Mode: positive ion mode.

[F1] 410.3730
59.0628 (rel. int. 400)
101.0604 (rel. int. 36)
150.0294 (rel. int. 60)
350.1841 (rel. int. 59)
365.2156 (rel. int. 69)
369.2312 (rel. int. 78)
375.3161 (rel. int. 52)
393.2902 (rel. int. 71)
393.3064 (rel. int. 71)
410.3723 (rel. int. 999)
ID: Small ions: 150.0294 C6H4N3O2+. tR 130 s.

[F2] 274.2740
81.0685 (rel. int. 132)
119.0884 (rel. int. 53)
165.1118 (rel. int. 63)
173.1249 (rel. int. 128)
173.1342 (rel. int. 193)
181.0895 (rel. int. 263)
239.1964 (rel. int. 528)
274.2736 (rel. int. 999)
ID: Best ion formula, uncertain: C16H36NO2+. A better scan would help confirm this. tR 136 s.

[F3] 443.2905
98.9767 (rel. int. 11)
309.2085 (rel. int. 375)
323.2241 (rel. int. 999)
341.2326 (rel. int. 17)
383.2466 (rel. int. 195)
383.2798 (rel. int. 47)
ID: Tentative formulas, best first: C26H39N2O4+, score 0.27. tR 192 s.

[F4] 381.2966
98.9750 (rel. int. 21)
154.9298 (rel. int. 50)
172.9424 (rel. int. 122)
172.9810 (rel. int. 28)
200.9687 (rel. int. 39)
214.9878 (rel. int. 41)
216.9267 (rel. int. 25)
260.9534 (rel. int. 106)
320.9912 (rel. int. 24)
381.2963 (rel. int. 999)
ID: Ion formula C21H42NaO4+; adduct and structure open. Another ion of the same compound would help confirm this. tR 225 s.

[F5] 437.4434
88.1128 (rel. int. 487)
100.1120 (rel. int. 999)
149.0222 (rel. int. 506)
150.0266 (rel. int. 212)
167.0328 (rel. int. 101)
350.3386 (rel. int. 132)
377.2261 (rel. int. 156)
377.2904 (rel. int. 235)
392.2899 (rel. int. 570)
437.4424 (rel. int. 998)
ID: Small ions: 100.1120 C6H14N+. tR 267 s.

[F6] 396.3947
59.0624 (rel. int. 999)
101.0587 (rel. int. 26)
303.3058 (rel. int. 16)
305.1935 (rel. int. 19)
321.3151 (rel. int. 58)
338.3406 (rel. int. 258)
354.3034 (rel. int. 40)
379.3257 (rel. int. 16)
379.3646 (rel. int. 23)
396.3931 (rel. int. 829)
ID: Best ion formula, uncertain: C24H50N3O+. Another ion of the same compound would help confirm this. tR 268 s.

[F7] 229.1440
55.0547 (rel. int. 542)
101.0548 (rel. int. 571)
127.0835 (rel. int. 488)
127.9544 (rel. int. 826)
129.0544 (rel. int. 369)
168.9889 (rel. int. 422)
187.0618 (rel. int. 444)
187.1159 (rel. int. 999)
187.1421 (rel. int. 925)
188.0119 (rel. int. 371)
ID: Small ions: 129.0544 C6H9O3+, 55.0547 C4H7+. tR 307 s.

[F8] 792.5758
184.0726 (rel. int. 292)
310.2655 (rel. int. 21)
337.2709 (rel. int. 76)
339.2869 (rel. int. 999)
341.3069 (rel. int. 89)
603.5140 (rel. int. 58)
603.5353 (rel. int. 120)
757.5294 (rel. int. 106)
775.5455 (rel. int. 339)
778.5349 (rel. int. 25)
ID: Ion formula C42H83NO10P+; adduct and structure open. tR 343 s.

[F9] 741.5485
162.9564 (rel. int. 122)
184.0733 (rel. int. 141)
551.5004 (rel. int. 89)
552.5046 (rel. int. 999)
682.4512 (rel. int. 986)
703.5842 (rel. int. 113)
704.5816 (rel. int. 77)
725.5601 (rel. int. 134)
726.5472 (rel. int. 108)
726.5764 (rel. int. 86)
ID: Best ion formula, uncertain: C39H79N2NaO7P+. A better scan would help confirm this. tR 348 s.

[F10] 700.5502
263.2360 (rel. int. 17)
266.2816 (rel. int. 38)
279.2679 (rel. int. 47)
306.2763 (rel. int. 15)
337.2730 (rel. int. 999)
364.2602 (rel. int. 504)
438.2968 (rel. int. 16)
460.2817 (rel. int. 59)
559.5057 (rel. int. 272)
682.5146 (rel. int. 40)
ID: Tentative formulas, best first: C43H74NO6+, score 0.72. If C43H74NO6+: fragments: 559.5057 C37H67O3+, 337.2730 C21H37O3+, 279.2679 C19H35O+. tR 398 s.

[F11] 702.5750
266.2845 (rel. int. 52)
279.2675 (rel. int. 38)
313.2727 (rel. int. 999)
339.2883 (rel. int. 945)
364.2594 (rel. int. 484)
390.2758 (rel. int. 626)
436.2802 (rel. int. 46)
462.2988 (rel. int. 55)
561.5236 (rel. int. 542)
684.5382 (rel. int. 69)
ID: Tentative formulas, best first: C40H81NO6P+, score 0.30; C42H76N3O5+, score 0.10. tR 426 s.

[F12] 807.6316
508.3665 (rel. int. 12)
579.5293 (rel. int. 279)
588.5453 (rel. int. 13) = C35H75NO3P+
624.5623 (rel. int. 62)
624.5810 (rel. int. 32)
666.5841 (rel. int. 39)
720.5370 (rel. int. 57)
720.5614 (rel. int. 98) = C41H80NNaO5P+ loss of C4H9NO
748.5571 (rel. int. 208) = C42H80NNaO6P+ loss of C3H9N
807.6356 (rel. int. 999) = C45H89N2NaO6P+ (precursor)
ID: Ion formula C45H89N2NaO6P+; adduct and structure open. Estimated probability 0.97. tR 438 s.

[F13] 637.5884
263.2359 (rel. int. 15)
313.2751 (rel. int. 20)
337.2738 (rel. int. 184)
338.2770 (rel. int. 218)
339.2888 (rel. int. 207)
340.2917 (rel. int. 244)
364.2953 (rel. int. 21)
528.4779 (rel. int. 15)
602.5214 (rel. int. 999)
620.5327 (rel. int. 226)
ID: Best ion formula, uncertain: C39H77N2O4+. Some main peaks are unassigned, so the spectrum may be mixed. tR 465 s.

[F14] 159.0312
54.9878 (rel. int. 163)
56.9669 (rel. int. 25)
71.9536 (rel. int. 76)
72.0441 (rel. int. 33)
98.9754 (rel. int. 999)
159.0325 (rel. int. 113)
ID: Reads as inorganic or metal-containing ion. Estimated probability 0.80. tR 474 s.

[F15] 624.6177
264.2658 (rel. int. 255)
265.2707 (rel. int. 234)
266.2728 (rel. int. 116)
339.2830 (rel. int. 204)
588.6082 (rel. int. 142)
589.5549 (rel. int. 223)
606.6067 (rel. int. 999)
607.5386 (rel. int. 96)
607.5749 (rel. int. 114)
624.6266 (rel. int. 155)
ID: Best ion formula, uncertain: C40H80NO3+. The selected precursor is its M+2 isotope peak. tR 511 s.

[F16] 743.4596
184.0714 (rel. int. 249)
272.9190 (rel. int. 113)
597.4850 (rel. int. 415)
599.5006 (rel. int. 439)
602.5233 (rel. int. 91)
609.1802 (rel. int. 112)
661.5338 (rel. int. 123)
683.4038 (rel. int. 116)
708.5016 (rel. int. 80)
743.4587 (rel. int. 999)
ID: Best ion formula, uncertain: C38H68N2O10P+. tR 528 s.

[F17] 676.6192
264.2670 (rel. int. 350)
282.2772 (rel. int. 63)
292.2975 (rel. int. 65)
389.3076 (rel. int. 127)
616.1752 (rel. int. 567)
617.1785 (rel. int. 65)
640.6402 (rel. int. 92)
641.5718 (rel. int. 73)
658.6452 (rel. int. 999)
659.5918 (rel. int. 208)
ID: Best ion formula, uncertain: C41H83NNaO4+. Another ion of the same compound would help confirm this. Some main peaks are unassigned, so the spectrum may be mixed. tR 535 s.

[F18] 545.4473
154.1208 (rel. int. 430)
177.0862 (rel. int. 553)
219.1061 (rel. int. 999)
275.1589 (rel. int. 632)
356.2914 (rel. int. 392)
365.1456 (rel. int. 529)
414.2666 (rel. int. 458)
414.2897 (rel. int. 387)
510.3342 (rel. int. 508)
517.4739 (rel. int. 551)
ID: No confident match or formula. tR 543 s.

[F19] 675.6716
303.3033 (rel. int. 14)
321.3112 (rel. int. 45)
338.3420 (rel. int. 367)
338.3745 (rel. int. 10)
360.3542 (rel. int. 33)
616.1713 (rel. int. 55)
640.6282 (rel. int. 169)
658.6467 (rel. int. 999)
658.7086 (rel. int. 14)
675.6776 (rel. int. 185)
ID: Precursor loses NH3 to 658.6467. Tentative formulas, best first: C44H87N2O2+, score 0.79; C42H88N2NaO2+, score 0.10. If C44H87N2O2+: assigned ions: 658.6467 C44H84NO2+, 338.3420 C22H44NO+. tR 591 s.

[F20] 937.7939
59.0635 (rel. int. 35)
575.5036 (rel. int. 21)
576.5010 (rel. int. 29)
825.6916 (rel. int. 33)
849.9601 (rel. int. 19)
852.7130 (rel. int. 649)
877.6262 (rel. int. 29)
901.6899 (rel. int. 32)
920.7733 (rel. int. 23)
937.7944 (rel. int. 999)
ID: Ion formula C59H105N2O6+; adduct and structure open. Another ion of the same compound would help confirm this. tR 609 s.

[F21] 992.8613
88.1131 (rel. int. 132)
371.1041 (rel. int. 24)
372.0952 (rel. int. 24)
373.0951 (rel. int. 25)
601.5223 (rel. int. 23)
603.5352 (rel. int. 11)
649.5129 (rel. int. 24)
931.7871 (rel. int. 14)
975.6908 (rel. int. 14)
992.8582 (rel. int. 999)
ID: Best ion formula, uncertain: C64H114NO6+. tR 615 s.

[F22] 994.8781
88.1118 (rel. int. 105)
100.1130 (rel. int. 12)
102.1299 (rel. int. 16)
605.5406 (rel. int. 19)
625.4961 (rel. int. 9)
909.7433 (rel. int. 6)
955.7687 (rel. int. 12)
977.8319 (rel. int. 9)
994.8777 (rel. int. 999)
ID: Best ion formula, uncertain: C64H116NO6+. A better scan would help confirm this. Estimated probability 0.82. tR 628 s.

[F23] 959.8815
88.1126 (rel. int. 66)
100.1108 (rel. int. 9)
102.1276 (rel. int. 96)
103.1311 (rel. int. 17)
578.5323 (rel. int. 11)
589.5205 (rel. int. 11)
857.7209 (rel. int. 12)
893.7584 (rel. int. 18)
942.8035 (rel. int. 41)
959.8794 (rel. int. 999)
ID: Small ions: 102.1276 C6H16N+, 88.1126 C5H14N+. tR 630 s.

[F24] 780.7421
211.2057 (rel. int. 12)
223.0451 (rel. int. 14)
240.2623 (rel. int. 16)
240.2709 (rel. int. 28)
475.3297 (rel. int. 15)
495.4422 (rel. int. 112) = C31H59O4+
523.4710 (rel. int. 999) = C33H63O4+
720.5625 (rel. int. 17)
745.6211 (rel. int. 116)
780.7381 (rel. int. 332) = C49H98NO5+ (precursor)
ID: Best ion formula, uncertain: C49H98NO5+. tR 642 s.

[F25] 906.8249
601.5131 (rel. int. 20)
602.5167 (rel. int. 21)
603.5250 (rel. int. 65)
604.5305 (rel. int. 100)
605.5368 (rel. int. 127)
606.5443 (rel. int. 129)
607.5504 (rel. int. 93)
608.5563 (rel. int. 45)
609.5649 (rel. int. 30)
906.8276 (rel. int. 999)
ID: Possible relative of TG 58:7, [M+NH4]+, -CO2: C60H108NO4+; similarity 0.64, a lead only. tR 642 s.

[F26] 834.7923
535.5001 (rel. int. 86)
537.5188 (rel. int. 578)
561.5209 (rel. int. 999) = C37H69O3+
563.5342 (rel. int. 121)
565.5547 (rel. int. 56) = C37H73O3+
575.5040 (rel. int. 183)
577.5130 (rel. int. 63)
589.5581 (rel. int. 83)
817.7610 (rel. int. 97) = C53H101O5+ loss of NH3
834.7814 (rel. int. 770) = C53H104NO5+ (precursor)
ID: Best ion formula, uncertain: C53H104NO5+. A better scan would help confirm this. Estimated probability 0.52. tR 650 s.

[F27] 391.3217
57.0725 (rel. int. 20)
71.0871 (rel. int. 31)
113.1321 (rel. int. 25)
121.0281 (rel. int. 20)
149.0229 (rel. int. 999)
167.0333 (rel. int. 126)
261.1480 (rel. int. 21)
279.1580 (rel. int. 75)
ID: Likely formula C25H42O3 ([M+H]+, ion C25H43O3+). tR 765 s.

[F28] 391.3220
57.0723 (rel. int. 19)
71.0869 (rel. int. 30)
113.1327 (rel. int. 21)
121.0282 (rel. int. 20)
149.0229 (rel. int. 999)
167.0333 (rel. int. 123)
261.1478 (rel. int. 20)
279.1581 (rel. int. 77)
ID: Likely formula C25H42O3 ([M+H]+, ion C25H43O3+). tR 895 s.

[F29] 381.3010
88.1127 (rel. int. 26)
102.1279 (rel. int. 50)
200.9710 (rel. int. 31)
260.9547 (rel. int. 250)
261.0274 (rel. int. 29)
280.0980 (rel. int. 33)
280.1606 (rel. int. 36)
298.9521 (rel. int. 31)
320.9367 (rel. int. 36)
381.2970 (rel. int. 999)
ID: Small ions: 102.1279 C6H16N+, 88.1127 C5H14N+. tR 936 s.

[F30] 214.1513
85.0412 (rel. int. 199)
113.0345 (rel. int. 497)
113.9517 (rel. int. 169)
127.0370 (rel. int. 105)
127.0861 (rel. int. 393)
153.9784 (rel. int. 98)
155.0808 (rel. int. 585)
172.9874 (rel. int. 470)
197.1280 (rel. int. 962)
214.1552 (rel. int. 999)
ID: Unassigned. tR 1010 s.

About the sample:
Source: Homo sapiens
Material: plasma
Data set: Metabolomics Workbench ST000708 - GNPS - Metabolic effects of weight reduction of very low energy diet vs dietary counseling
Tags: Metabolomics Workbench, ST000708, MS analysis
